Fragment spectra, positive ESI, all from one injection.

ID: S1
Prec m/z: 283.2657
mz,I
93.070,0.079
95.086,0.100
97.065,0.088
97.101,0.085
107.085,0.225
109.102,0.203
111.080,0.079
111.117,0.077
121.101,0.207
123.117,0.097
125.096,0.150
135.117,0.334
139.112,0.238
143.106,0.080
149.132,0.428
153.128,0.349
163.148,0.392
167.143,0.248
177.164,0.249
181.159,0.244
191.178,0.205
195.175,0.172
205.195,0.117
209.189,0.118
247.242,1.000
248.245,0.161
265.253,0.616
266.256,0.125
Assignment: Unknown. Observed at 486 s.

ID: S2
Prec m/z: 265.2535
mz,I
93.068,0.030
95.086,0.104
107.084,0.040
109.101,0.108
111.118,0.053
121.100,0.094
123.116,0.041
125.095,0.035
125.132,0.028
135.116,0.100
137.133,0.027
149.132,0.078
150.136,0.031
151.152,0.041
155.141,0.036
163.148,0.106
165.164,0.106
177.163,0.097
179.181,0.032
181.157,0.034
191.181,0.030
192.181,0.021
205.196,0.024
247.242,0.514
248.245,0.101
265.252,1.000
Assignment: The ion is C18H33O+. This scan alone may not settle the call. Observed at 487 s.
Peaks:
  265.252 = precursor
  247.242 = C18H31+ (H2O lost)
  177.163 = C13H21+ (C5H12O lost)
  165.164 = C12H21+
  163.148 = C12H19+
  149.132 = C11H17+
  137.133 = C10H17+
  135.116 = C10H15+
  125.132 = C9H17+
  125.095 = C8H13O+
  123.116 = C9H15+
  121.100 = C9H13+
  109.101 = C8H13+
  95.086 = C7H11+

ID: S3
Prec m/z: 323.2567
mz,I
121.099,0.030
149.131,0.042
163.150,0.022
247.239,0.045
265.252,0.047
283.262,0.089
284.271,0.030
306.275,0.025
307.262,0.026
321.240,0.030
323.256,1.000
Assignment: The ion is C20H35O3+. This scan alone may not settle the call. Observed at 488 s.

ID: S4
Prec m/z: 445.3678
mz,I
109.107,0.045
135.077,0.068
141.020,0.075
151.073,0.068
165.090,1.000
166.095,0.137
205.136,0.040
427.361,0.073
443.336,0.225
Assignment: C29H49O3+; most likely C29H48O3 as [M+H]+. No structure assigned. Likely class: Prenol lipids. Observed at 502 s.
Candidates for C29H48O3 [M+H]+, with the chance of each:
  Cc1c(C)c2c(c(C)c1O)CCC(C)(CCCC(C)CCCC(C)CCCC(C)C=O)O2 (in silico) 0.08
  Cc1c(C)c2c(c(C)c1O)CC(=O)C(C)(CCCC(C)CCCC(C)CCCC(C)C)O2 0.04
  Cc1c(C)c2c(c(C)c1O)CCC(C)(CCCC(C)CCCC(C)CCCC1(C)CO1)O2 (in silico) 0.04
  other 0.84
Peaks:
  165.090 = C10H13O2+

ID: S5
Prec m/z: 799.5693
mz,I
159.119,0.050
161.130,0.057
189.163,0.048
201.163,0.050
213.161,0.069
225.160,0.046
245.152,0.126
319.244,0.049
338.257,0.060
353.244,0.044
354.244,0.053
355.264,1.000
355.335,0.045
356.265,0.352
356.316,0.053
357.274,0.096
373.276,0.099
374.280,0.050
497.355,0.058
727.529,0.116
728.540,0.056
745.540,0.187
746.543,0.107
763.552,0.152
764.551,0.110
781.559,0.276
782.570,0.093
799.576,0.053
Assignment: Tentatively CC(CCC(=O)OC1CCC2(C)C(C1)CC(O)C1C2CC(O)C2(C)C(C(C)CCC(=O)O)CCC12)C1CCC2C3C(O)CC4CC(O)CCC4(C)C3CC(O)C12C or a related isomer (C48H78O9, [M+H]+). Observed at 507 s.
Candidates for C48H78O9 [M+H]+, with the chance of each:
  CC(CCC(=O)OC1CCC2(C)C(C1)CC(O)C1C2CC(O)C2(C)C(C(C)CCC(=O)O)CCC12)C1CCC2C3C(O)CC4CC(O)CCC4(C)C3CC(O)C12C 0.34
  CC(CCC(=O)OC(=O)CCC(C)C1CCC2C3C(O)CC4CC(O)CCC4(C)C3CC(O)C12C)C1CCC2C3C(O)CC4CC(O)CCC4(C)C3CC(O)C12C 0.07
  other 0.59
Peaks:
  799.576 = precursor
  781.559 = C48H77O8+ (H2O lost)
  763.552 = C48H75O7+ (2 H2O lost)
  746.543 = C48H74O6+•
  745.540 = C48H73O6+ (3 H2O lost)
  727.529 = C48H71O5+ (H8O4 lost)
  355.335 = C26H43+
  355.264 = C24H35O2+
  245.152 = C16H21O2+
  201.163 = C15H21+
  189.163 = C14H21+

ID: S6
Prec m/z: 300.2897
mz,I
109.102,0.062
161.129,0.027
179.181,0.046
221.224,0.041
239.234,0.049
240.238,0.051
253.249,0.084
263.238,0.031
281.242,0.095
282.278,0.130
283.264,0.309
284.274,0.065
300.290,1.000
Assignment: Tentatively Palmitoylethanolamide, CCCCCCCCCCCCCCCC(=O)NCCO or a related isomer (C18H37NO2, [M+H]+). Observed at 508 s.
Candidates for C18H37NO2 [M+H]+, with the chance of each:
  Palmitoylethanolamide, CCCCCCCCCCCCCCCC(=O)NCCO 0.34
  N-(3-hydroxypropyl)pentadecanamide, CCCCCCCCCCCCCCC(=O)NCCCO 0.03
  other 0.63
Peaks:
  300.290 = precursor
  283.264 = C18H35O2+ (NH3 lost)
  282.278 = C18H36NO+ (H2O lost)
  109.102 = C8H13+

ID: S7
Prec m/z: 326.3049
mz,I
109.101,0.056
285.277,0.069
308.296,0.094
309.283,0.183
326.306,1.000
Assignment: The ion is C20H40NO2+. Observed at 525 s.

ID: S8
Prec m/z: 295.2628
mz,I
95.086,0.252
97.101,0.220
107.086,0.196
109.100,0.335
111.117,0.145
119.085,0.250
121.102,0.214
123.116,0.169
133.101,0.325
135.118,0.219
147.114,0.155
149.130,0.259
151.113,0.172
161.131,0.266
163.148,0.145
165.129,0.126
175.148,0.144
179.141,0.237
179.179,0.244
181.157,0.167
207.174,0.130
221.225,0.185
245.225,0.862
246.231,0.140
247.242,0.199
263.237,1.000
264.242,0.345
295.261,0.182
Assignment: C19H35O2+; most likely C19H34O2 as [M+H]+. No structure assigned. Observed at 538 s.
Peaks:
  295.261 = precursor
  263.237 = C18H31O+ (CH4O lost)
  247.242 = C18H31+ (CH4O2 lost)
  245.225 = C18H29+ (CH6O2 lost)
  207.174 = C14H23O+ (C5H12O lost)
  179.179 = C13H23+
  163.148 = C12H19+
  161.131 = C12H17+
  133.101 = C10H13+
  123.116 = C9H15+
  121.102 = C9H13+
  119.085 = C9H11+
  111.117 = C8H15+
  107.086 = C8H11+
  97.101 = C7H13+
  95.086 = C7H11+

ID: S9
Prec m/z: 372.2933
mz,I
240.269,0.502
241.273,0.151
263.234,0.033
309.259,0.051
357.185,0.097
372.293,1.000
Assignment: Ranked ion formulas (unconfirmed): C21H42NO2S+ 0.10. Observed at 539 s.

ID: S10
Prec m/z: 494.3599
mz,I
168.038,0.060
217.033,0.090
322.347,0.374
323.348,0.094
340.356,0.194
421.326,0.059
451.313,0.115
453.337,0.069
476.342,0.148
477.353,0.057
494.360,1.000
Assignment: A weak lead: LPE O-20:1, C25H52NO6P, [M+H]+. Observed at 546 s.

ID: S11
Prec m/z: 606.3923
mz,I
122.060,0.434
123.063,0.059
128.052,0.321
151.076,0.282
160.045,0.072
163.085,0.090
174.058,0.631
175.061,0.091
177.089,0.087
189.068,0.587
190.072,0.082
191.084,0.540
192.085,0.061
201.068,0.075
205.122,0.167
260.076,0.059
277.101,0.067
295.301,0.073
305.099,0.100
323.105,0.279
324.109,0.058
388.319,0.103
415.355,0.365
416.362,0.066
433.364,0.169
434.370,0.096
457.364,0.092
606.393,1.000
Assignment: C33H56N3O5S+; most likely C33H55N3O5S as [M+H]+. No structure assigned. Observed at 552 s.
Candidates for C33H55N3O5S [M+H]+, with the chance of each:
  CCCCCCCCCCCCCCCCCC(=O)NC(C(=O)NCC1NC(C(=O)O)C(C)(C)S1)c1ccc(O)cc1 (in silico) 0.14
  CCCCCCCCCCCCCCCCCC(=O)Oc1ccc(C(N)C(=O)NCC2NC(C(=O)O)C(C)(C)S2)cc1 (in silico) 0.03
  other 0.83
Peaks:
  606.393 = precursor
  457.364 = C25H49N2O5+
  433.364 = C23H49N2O5+
  416.362 = C26H46N3O+
  415.355 = C28H47O2+
  388.319 = C25H42NO2+
  305.099 = C20H17OS+
  205.122 = C13H17O2+
  201.068 = C8H13N2O2S+
  191.084 = C7H15N2O2S+
  189.068 = C7H13N2O2S+
  177.089 = C9H11N3O+•
  174.058 = C7H12NO2S+
  128.052 = C6H10NS+
  122.060 = C7H8NO+

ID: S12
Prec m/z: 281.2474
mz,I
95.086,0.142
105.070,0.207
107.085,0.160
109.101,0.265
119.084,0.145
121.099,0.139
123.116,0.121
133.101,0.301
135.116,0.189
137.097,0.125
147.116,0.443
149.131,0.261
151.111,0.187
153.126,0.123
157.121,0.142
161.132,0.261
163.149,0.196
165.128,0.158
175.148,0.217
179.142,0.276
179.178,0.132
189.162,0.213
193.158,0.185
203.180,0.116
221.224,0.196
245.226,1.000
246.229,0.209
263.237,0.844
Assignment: C18H33O2+; most likely C18H32O2 as [M+H]+. No structure assigned. Observed at 569 s.
Peaks:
  263.237 = C18H31O+ (H2O lost)
  245.226 = C18H29+ (2 H2O lost)
  203.180 = C15H23+ (C3H10O2 lost)
  193.158 = C13H21O+ (C5H12O lost)
  179.142 = C12H19O+
  165.128 = C11H17O+
  163.149 = C12H19+
  157.121 = C9H17O2+
  153.126 = C10H17O+
  151.111 = C10H15O+
  147.116 = C11H15+
  135.116 = C10H15+
  133.101 = C10H13+
  123.116 = C9H15+
  109.101 = C8H13+
  107.085 = C8H11+
  105.070 = C8H9+
  95.086 = C7H11+

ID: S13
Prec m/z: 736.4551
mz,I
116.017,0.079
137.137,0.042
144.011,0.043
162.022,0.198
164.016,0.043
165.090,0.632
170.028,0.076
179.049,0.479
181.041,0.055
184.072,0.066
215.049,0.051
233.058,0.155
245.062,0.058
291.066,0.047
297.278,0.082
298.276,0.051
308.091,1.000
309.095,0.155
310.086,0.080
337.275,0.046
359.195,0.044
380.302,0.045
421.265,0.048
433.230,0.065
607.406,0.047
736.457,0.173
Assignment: C39H66N3O8S+; most likely C39H65N3O8S as [M+H]+. No structure assigned. Observed at 573 s.
Peaks:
  736.457 = precursor
  433.230 = C23H33N2O6+
  359.195 = C20H27N2O4+
  337.275 = C21H37O3+
  297.278 = C19H37O2+
  245.062 = C14H13O2S+
  184.072 = C7H10N3O3+
  170.028 = C3H8NO7+
  165.090 = C8H11N3O+•
  164.016 = C8H6NOS+
  162.022 = C5H8NO3S+
  144.011 = C5H6NO2S+
  116.017 = C4H6NOS+

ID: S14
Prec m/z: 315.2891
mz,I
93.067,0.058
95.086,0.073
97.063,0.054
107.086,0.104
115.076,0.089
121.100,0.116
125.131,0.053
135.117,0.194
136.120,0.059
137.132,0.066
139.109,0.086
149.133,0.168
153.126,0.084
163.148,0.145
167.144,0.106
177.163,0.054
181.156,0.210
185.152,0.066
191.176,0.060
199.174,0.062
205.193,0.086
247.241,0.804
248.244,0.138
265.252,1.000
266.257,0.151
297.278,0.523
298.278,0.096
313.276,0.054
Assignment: Tentatively methyl 11-hydroxyoctadecanoate, CCCCCCCC(O)CCCCCCCCCC(=O)OC or a related isomer (C19H38O3, [M+H]+). Observed at 573 s.
Candidates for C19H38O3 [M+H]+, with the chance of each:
  methyl 10-hydroxyoctadecanoate, CCCCCCCCC(O)CCCCCCCCC(=O)OC 0.15
  methyl 11-hydroxyoctadecanoate, CCCCCCCC(O)CCCCCCCCCC(=O)OC 0.11
  Methyl 12-hydroxyoctadecanoate, CCCCCCC(O)CCCCCCCCCCC(=O)OC 0.09
  methyl 13-hydroxyoctadecanoate, CCCCCC(O)CCCCCCCCCCCC(=O)OC 0.09
  methyl (9R)-9-hydroxyoctadecanoate, CCCCCCCCCC(O)CCCCCCCC(=O)OC 0.09
  other 0.47
Peaks:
  297.278 = C19H37O2+ (H2O lost)
  265.252 = C18H33O+ (CH6O2 lost)
  247.241 = C18H31+ (CH8O3 lost)
  163.148 = C12H19+
  153.126 = C10H17O+
  149.133 = C11H17+
  137.132 = C10H17+
  135.117 = C10H15+
  121.100 = C9H13+
  107.086 = C8H11+
  95.086 = C7H11+

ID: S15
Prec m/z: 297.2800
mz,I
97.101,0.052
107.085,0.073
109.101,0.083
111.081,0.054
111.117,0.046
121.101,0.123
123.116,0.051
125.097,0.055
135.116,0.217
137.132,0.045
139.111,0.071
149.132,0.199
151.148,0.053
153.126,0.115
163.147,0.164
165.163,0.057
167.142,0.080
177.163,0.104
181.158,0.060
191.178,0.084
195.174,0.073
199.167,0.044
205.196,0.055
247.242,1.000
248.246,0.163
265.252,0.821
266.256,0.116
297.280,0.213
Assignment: C19H37O2+; most likely C19H36O2 as [M+H]+. No structure assigned. Observed at 574 s.
Peaks:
  297.280 = precursor
  265.252 = C18H33O+ (CH4O lost)
  247.242 = C18H31+ (CH6O2 lost)
  195.174 = C13H23O+
  181.158 = C12H21O+
  167.142 = C11H19O+
  165.163 = C12H21+
  163.147 = C12H19+
  151.148 = C11H19+
  149.132 = C11H17+
  139.111 = C9H15O+
  137.132 = C10H17+
  135.116 = C10H15+
  125.097 = C8H13O+
  123.116 = C9H15+
  121.101 = C9H13+
  111.117 = C8H15+
  111.081 = C7H11O+
  109.101 = C8H13+
  107.085 = C8H11+
  97.101 = C7H13+

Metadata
Organism: Homo sapiens
Acquired on: maXis
Study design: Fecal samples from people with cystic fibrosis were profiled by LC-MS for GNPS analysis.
Material: feces
Clinical group: cystic fibrosis
Study: CF Fecal study
Keywords: cystic fibrosis, fecal
Accession: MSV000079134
